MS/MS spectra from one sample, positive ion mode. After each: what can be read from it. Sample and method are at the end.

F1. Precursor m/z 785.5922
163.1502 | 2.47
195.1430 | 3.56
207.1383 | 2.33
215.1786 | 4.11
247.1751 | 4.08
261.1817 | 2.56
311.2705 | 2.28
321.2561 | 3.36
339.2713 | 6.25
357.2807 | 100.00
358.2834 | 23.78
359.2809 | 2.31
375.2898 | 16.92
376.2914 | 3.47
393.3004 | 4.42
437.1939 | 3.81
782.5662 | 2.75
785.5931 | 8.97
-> Likely ChenoDeoxyCholic acid, CC(CCC(=O)O)C1CCC2C3C(O)CC4CC(O)CCC4(C)C3CCC12C or a close isomer (C24H40O4, [2M+H]+). Likely class: Steroids and steroid derivatives. Another ion of the same compound would help confirm this. Estimated probability 0.77. Elutes at 7.5 min.

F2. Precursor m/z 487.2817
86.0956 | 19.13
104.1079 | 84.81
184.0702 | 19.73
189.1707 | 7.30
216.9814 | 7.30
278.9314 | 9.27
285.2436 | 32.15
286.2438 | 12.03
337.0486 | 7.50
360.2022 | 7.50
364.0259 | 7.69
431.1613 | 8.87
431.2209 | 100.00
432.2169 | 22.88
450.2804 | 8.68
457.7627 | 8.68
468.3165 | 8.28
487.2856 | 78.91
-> Neutral losses: C4H8 to 431.2209. Small ions: 104.1079 C5H14NO+. Possible markers: 104.1079 (choline). Formula: undetermined. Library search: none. Elutes at 7.5 min.

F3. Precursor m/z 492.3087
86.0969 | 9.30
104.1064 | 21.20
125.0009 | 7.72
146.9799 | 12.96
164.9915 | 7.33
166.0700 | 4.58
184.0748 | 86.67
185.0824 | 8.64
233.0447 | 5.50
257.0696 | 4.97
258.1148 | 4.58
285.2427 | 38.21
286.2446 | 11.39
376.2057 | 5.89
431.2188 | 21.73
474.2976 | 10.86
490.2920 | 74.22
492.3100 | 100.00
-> Neutral losses: H2O to 474.2976. Assigned ions: 285.2427 C17H33O3+, 184.0748 C5H15NO4P+. Probably LPC 16:2, C24H46NO7P, as [M+H]+. Estimated probability 0.78. Elutes at 7.3 min.

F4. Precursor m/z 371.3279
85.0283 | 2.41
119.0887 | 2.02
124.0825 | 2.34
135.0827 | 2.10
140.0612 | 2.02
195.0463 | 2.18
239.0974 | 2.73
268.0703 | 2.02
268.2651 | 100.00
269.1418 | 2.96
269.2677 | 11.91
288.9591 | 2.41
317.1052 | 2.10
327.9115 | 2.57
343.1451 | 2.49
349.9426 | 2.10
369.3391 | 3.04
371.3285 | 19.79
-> Ion formula probably C21H43N2O3+. This scan alone may not settle the call. Estimated probability 0.87. Elutes at 7.3 min.

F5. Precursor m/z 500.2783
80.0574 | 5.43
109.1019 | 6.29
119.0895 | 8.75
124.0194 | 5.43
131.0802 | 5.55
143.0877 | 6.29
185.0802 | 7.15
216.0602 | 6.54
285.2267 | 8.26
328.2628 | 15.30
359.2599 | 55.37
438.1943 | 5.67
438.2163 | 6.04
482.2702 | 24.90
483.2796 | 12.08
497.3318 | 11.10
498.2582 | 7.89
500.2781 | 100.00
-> Neutral losses: C2H8NO4P to 359.2599. Main product ions: 359.2599 C23H35O3+, 109.1019 C8H13+. Composition C25H43NO7P+; not identified further. Elutes at 7.6 min.

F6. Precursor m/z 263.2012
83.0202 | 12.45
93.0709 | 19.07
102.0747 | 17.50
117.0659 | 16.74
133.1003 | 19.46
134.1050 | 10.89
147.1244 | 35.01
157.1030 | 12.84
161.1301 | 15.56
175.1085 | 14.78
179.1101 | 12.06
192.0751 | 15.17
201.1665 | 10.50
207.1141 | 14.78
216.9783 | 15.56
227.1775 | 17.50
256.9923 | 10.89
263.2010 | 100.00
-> Ion formula probably C17H27O2+. Some main peaks are unassigned, so the spectrum may be mixed. Elutes at 7.6 min.

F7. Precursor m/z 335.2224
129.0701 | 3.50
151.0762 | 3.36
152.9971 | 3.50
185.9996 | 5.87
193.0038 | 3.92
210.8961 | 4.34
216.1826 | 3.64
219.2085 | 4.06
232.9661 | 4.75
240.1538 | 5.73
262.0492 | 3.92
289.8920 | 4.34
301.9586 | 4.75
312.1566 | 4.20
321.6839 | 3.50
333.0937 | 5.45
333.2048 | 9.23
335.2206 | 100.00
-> Small ions: 151.0762 C9H11O2+, 129.0701 C10H9+. Formula: undetermined. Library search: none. Elutes at 7.3 min.

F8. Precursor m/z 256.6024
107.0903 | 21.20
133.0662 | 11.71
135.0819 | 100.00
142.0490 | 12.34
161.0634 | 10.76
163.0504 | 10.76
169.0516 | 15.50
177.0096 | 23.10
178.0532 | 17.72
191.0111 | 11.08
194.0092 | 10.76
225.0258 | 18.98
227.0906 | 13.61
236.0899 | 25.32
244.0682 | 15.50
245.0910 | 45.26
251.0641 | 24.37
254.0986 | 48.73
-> Formula: undetermined. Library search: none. Elutes at 7.2 min.

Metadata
Source: Mus musculus
Acquired on: Bruker impact HD (Q-TOF)
Preparation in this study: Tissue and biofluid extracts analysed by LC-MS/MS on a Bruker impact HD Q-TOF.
Material: colon
Treatment: poly(I:C) (maternal immune stimulation)
Time: embryonic day 17.5
Study: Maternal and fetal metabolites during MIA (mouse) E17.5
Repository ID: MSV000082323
